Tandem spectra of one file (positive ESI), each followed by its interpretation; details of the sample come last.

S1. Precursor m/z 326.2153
67.0547:200[C5H7+] 69.0702:266[C5H9+] 71.0859:85[C5H11+] 79.0545:163[C6H7+] 81.0701:999[C6H9+] 83.0858:112[C6H11+] 93.0701:243[C7H9+] 95.0857:642[C7H11+] 97.1014:102[C7H13+] 105.0701:74[C8H9+] 107.0857:283[C8H11+] 109.1013:440[C8H13+] 111.0806:92[C7H11O+] 121.1014:423 122.0272:425[C3H8NO2S+] 123.1170:241[C9H15+] 133.1014:100[C10H13+] 135.1169:241[C10H15+] 137.1327:180[C10H17+] 147.1170:82[C11H15+] 149.1327:368[C11H17+] 311.2050:86
Which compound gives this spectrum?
Tentatively S-farnesylcysteine, CC(C)=CCCC(C)=CCCC(C)=CCSCC(N)C(=O)O (C18H31NO2S, [M+H]+). Likely class: Prenol lipids. Retention 4.4 min.
Chance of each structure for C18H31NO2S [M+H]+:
- S-farnesylcysteine, CC(C)=CCCC(C)=CCCC(C)=CCSCC(N)C(=O)O (68%)
- CC(C)=CCCC(C)=CCCC(C)=CCNC(CS)C(=O)O (8%)
- none of these (24%)

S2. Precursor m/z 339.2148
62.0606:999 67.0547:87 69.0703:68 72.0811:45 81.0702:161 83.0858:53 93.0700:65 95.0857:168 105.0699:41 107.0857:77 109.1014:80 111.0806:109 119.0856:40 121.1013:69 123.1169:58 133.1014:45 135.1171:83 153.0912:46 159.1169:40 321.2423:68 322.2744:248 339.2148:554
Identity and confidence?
Best ion formula, uncertain: C17H32NaO5+. This scan alone may not settle the call. Much of the strong signal is not assigned to this ion. Retention 4.4 min.

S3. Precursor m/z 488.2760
69.0703:42[C5H9+] 70.0655:184[C4H8N+] 86.0966:917[C5H12N+] 87.1000:45 116.0708:999[C5H10NO2+] 117.0741:51 232.1334:27
What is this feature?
Best ion formula, uncertain: C26H38N3O6+. Likely class: Carboxylic acids and derivatives. Retention 4.4 min.

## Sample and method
Organism or sample type: Mus musculus
Mass spectrometer: Q Exactive
Material: feces
Method: C18 positive mode DDA Q Exactive
Study: Maternal Infant Mouse Antibiotics
